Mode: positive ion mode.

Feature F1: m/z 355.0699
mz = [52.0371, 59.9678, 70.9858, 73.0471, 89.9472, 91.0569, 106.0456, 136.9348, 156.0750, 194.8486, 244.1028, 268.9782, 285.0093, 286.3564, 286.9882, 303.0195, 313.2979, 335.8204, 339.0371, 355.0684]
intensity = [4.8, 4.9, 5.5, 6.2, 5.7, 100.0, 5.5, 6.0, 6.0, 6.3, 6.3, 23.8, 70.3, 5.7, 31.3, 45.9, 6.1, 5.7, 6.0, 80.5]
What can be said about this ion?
Likely siloxane background ion. A better scan would help confirm this. Confidence 0.91. Observed at 0.1 min.

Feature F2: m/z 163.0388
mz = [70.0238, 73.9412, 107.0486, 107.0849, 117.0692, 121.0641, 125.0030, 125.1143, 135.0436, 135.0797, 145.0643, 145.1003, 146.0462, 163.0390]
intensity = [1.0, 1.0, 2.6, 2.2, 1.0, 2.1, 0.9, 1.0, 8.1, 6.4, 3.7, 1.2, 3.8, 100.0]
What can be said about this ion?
Ion formula probably C9H7O3+. May be an in-source fragment. Observed at 0.3 min.

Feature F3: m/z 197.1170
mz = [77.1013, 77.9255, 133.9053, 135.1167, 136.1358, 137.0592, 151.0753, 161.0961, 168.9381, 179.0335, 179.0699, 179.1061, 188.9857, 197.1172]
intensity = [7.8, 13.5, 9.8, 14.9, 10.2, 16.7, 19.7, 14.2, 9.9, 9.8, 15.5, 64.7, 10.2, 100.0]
ion = ["", "", "", "C10H15+ (loss of CH2O3)", "", "C8H9O2+ (loss of C3H8O)", "C9H11O2+ (loss of C2H6O)", "C11H13O+ (loss of 2 H2O)", "", "", "", "C11H15O2+ (loss of H2O)", "", "precursor"]
Identity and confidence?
[M+H]+ of C11H16O3; best candidate, uncertain: Loliolide, CC1(C)CC(O)CC2(C)OC(=O)C=C12. A better scan would help confirm this. Confidence 0.63. Observed at 0.4 min.
Candidates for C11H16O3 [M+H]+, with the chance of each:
- Loliolide, CC1(C)CC(O)CC2(C)OC(=O)C=C12 (63%)
- not listed (37%)

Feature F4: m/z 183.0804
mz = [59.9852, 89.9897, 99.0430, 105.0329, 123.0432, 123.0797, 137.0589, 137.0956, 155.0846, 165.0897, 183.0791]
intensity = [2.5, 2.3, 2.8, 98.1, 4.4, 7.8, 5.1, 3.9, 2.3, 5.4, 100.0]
ion = ["", "", "", "C7H5O+ benzoyl", "", "", "", "", "", "", "precursor"]
Identity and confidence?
[M+H]+ of C13H10O, probably Benzophenone, O=C(c1ccccc1)c1ccccc1. Confidence 0.86. Observed at 0.4 min.
Candidates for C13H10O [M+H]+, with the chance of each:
- Benzophenone, O=C(c1ccccc1)c1ccccc1 (86%)
- not listed (14%)

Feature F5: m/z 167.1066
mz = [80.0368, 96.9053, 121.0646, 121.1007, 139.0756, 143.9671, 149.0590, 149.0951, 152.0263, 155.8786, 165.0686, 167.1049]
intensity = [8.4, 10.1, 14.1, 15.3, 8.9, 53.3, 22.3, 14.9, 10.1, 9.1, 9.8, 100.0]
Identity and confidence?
Ion formula probably C10H15O2+. Observed at 0.6 min.

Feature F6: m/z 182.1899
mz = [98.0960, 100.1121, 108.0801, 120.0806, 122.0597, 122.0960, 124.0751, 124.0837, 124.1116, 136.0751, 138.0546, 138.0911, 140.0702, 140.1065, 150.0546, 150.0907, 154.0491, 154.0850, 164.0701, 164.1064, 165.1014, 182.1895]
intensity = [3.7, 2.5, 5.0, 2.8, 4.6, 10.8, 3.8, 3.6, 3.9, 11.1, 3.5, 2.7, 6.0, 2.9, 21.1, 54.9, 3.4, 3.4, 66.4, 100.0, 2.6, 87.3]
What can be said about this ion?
Ion formula probably C12H24N+. A better scan would help confirm this. Observed at 0.6 min.

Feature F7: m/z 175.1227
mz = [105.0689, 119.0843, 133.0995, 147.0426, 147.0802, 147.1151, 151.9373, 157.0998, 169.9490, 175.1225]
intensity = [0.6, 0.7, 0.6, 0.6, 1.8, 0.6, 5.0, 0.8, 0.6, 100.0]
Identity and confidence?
Ion formula probably C11H15N2+. This spectrum alone may not be enough to confirm it. Observed at 0.7 min.

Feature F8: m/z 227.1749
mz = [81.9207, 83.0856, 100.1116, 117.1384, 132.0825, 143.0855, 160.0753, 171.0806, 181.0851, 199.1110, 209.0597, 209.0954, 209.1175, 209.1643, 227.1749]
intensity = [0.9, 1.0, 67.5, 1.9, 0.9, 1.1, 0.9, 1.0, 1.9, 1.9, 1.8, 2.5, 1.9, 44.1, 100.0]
ion = ["", "", "C6H14N+", "", "", "", "", "", "", "", "", "", "", "C12H21N2O+ (loss of H2O)", "precursor"]
What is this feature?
[M+H]+ of C12H22N2O2; best candidate, uncertain: 1,8-diazacyclotetradecane-2,7-dione, O=C1CCCCC(=O)NCCCCCCN1. Confidence 0.63. Observed at 0.8 min.
Candidates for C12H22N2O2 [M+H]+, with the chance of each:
- 1,8-diazacyclotetradecane-2,7-dione, O=C1CCCCC(=O)NCCCCCCN1 (63%)
- not listed (37%)

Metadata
Source given for the study: environmental samples
Acquired on: LTQ Orbitrap Elite
Sample: material: sea spray aerosol on filter
Title: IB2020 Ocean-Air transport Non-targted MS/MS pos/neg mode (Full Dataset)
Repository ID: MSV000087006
